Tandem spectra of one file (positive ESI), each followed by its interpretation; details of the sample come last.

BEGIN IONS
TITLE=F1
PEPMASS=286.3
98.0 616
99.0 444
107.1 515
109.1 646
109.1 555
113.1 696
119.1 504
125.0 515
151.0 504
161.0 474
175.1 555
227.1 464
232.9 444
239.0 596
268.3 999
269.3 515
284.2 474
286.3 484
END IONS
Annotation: Best ion formula, uncertain: C17H36NO2+. Observed at 325 s.

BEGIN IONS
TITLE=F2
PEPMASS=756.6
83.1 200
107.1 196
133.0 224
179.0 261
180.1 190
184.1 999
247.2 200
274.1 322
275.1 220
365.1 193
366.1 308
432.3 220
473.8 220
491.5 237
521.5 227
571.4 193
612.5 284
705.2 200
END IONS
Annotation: Best ion formula, uncertain: C42H79NO8P+. Observed at 444 s.

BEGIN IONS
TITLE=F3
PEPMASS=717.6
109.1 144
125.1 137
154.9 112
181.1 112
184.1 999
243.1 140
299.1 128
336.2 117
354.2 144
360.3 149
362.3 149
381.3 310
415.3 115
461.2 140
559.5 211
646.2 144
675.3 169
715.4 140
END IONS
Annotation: Best ion formula, uncertain: C40H82N2O6P+. Observed at 496 s.

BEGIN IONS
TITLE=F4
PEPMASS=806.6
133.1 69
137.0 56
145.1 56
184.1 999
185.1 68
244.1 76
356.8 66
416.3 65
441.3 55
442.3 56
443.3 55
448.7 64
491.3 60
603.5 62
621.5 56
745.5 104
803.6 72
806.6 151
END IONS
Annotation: Best ion formula, uncertain: C46H81NO8P+. Observed at 522 s.

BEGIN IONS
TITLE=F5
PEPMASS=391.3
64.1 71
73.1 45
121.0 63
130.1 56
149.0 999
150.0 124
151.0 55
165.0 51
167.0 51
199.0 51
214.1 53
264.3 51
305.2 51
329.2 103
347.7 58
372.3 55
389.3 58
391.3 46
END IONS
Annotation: Best ion formula, uncertain: C24H39O4+. Observed at 532 s.

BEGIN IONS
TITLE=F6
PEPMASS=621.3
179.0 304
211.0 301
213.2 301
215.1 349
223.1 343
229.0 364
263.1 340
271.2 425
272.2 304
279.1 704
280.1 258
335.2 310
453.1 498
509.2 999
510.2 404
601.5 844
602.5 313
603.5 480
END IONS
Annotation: Best ion formula, uncertain: C33H51O7P2+. This spectrum alone may not be enough to confirm it. Observed at 532 s.

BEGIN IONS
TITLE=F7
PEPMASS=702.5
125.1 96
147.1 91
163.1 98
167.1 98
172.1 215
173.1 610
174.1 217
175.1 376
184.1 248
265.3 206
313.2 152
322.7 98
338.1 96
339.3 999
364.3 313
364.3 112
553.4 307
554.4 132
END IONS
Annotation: Best ion formula, uncertain: C39H77NO7P+. Observed at 612 s.

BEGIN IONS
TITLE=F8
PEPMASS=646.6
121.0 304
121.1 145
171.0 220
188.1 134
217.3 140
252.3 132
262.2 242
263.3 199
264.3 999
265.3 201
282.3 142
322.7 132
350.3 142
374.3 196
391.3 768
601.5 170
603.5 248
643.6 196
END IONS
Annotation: Best ion formula, uncertain: C42H80NO3+. Observed at 683 s.

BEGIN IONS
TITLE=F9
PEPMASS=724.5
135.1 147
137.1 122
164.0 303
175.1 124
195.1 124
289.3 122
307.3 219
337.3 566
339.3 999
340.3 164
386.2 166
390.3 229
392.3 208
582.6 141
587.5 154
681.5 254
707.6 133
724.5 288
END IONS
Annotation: A weak lead: PE 36:3, C41H76NO8P, [M+H-H2O]+. Observed at 738 s.

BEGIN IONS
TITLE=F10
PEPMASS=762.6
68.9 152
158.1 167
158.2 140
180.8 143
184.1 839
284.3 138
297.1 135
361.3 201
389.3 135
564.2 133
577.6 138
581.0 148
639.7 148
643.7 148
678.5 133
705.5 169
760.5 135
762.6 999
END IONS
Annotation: Best ion formula, uncertain: C42H85NO8P+. Observed at 759 s.

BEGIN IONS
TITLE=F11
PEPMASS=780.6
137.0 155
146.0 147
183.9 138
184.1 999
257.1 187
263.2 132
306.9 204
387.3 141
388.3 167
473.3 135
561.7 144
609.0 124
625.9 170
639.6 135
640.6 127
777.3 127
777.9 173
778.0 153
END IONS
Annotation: Best ion formula, uncertain: C45H83NO7P+. Observed at 800 s.

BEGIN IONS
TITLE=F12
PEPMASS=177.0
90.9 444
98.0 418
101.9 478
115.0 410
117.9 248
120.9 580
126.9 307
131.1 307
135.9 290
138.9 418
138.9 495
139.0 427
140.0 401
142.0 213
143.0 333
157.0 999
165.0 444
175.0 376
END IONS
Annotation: Reads as inorganic or metal-containing ion. Observed at 830 s.

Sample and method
Source: Homo sapiens
Instrument: maXis
Extract: ethyl acetate then methanol
Clinical group: cystic fibrosis
Material: sputum
Dataset: Old Sputum Longitudinal
